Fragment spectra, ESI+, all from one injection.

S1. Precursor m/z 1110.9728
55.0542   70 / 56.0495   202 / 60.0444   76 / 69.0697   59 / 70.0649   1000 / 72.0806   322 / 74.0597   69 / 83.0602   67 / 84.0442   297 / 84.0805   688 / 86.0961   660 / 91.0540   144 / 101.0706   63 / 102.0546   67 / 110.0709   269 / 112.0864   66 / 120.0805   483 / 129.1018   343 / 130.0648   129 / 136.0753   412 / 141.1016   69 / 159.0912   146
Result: Low-mass fragments fit 159.0912 C10H11N2+, 130.0648 C9H8N+, 120.0805 C8H10N+, 112.0864 C5H10N3+, 102.0546 C4H8NO2+, 101.0706 C4H9N2O+, 91.0540 C7H7+, 86.0961 C5H12N+, 84.0805 C5H10N+, 84.0442 C4H6NO+, 83.0602 C4H7N2+, 74.0597 C3H8NO+, 72.0806 C4H10N+, 70.0649 C4H8N+, 69.0697 C5H9+, 60.0444 C2H6NO+, 56.0495 C3H6N+, 55.0542 C4H7+. Often a marker: 120.0805 (phenylalanine immonium), 86.0961 (leucine or isoleucine immonium), 84.0805 (lysine or pipecolate immonium); isomers are possible. Formula: undetermined. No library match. RT 5.0 min.

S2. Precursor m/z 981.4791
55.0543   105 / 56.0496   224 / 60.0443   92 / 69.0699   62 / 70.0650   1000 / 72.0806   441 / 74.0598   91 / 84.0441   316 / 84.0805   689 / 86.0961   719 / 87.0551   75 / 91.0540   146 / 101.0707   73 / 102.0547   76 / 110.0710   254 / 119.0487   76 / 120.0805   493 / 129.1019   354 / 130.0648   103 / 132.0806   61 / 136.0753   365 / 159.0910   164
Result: Low-mass fragments fit 159.0910 C10H11N2+, 132.0806 C9H10N+, 130.0648 C9H8N+, 120.0805 C8H10N+, 102.0547 C4H8NO2+, 101.0707 C4H9N2O+, 91.0540 C7H7+, 87.0551 C3H7N2O+, 86.0961 C5H12N+, 84.0805 C5H10N+, 84.0441 C4H6NO+, 74.0598 C3H8NO+, 72.0806 C4H10N+, 70.0650 C4H8N+, 69.0699 C5H9+, 60.0443 C2H6NO+, 56.0496 C3H6N+, 55.0543 C4H7+. Often a marker: 159.0910 (tryptophan immonium), 120.0805 (phenylalanine immonium), 86.0961 (leucine or isoleucine immonium); isomers are possible. Formula: undetermined. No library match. RT 5.0 min.

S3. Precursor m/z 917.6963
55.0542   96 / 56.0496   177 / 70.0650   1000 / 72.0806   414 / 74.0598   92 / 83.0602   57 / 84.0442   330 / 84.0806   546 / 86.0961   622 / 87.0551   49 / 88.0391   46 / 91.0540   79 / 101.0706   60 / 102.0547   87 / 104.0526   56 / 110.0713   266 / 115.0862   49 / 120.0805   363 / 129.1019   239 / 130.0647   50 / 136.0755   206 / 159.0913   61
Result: Low-mass fragments fit 159.0913 C10H11N2+, 136.0755 C8H10NO+, 130.0647 C9H8N+, 120.0805 C8H10N+, 102.0547 C4H8NO2+, 101.0706 C4H9N2O+, 91.0540 C7H7+, 86.0961 C5H12N+, 84.0806 C5H10N+, 84.0442 C4H6NO+, 83.0602 C4H7N2+, 74.0598 C3H8NO+, 72.0806 C4H10N+, 70.0650 C4H8N+, 56.0496 C3H6N+, 55.0542 C4H7+. Often a marker: 136.0755 (tyrosine immonium), 120.0805 (phenylalanine immonium), 86.0961 (leucine or isoleucine immonium); isomers are possible. Formula: undetermined. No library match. RT 5.0 min.

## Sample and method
Organism: Mus musculus
MS platform: Q Exactive
Run details: method: Q Exactive; material: feces; strain: C57BL/6J
Project: Hyperglycemic Gut Antibiotic Resilience
